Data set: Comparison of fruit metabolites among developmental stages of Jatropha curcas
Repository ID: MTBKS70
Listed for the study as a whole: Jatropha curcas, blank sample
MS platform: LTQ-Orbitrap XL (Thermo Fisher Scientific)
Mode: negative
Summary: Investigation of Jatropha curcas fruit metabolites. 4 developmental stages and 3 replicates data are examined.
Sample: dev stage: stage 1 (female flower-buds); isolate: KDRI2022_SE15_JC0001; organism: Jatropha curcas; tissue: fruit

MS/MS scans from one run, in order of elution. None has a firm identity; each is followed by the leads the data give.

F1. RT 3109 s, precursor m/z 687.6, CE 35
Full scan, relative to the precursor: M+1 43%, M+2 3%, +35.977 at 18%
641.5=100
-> Likely inorganic or metal-containing ion. A better scan would help confirm this.

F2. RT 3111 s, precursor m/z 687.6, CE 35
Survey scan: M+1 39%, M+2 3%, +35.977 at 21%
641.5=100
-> Likely inorganic or metal-containing ion. A better scan would help confirm this.

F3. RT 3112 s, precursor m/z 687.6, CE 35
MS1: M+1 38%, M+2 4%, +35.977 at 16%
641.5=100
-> Likely inorganic or metal-containing ion. A better scan would help confirm this.
